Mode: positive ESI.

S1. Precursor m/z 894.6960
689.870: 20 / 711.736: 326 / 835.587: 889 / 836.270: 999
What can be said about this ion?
Tentative composition C50H98NNaO8P+. This ion alone may not settle the call. Much of the strong signal is not assigned to this ion. Observed at 1514 s.

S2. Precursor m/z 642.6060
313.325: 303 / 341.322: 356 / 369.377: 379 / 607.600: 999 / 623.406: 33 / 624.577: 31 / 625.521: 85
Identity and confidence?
Tentative composition C39H80NO5+. Much of the strong signal is not assigned to this ion. Observed at 1513 s.

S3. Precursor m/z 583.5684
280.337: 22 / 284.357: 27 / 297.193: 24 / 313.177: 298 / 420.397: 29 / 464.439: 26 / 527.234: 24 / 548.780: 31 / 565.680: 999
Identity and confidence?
Tentative composition C37H75O4+. A better scan would help confirm this. Much of the strong signal is not assigned to this ion. Observed at 1515 s.

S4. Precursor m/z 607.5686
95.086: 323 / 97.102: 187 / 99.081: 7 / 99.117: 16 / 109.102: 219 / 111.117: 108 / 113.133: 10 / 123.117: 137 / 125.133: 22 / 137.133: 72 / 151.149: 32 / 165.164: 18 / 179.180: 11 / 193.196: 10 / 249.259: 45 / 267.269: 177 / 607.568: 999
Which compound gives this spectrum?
Ion formula C39H75O4+; adduct and structure open. Likely class: Glycerolipids. Observed at 1510 s.
Assigned peaks: 607.568 C39H75O4+ precursor; 267.269 C18H35O+; 249.259 C18H33+; 165.164 C12H21+; 151.149 C11H19+; 137.133 C10H17+; 125.133 C9H17+; 123.117 C9H15+; 111.117 C8H15+; 109.102 C8H13+; 99.117 C7H15+; 97.102 C7H13+; 95.086 C7H11+

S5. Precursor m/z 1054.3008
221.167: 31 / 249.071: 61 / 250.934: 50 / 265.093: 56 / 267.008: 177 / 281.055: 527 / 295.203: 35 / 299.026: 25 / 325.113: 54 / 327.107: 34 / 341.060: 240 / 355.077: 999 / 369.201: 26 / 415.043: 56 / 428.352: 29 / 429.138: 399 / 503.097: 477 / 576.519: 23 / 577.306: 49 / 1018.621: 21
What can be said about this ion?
Likely siloxane background ion. A better scan would help confirm this. Observed at 1516 s.

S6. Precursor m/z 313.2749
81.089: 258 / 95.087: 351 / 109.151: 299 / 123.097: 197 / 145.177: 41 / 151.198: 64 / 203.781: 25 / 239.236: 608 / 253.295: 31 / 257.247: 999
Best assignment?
C19H37O3+; most likely C19H36O3 as [M+H]+. No structure assigned. Observed at 1519 s.

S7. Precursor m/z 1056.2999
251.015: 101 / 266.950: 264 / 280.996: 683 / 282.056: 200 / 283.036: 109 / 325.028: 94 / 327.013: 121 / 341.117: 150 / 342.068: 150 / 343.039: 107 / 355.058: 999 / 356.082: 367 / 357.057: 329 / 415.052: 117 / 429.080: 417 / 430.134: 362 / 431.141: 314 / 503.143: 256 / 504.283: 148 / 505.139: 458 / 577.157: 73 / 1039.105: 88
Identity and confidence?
Likely siloxane background ion. A better scan would help confirm this. Observed at 1516 s.

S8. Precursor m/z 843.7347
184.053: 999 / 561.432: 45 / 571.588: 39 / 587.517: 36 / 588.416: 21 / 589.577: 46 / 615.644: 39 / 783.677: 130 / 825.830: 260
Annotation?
Likely the lipid SM 44:1;O2 (C49H99N2O6P, [M+H]+). A better scan would help confirm this. Observed at 1521 s.
Assigned peaks: 783.677 C46H92N2O5P+

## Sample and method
Species: Homo sapiens
Acquired on: LTQ Orbitrap Velos
Study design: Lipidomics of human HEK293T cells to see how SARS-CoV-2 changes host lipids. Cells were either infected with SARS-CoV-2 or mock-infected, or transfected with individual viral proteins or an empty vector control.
This injection: treatment: viral protein NSP10 plasmid; strain: HEK293T; material: cells; time: 48 h
Project: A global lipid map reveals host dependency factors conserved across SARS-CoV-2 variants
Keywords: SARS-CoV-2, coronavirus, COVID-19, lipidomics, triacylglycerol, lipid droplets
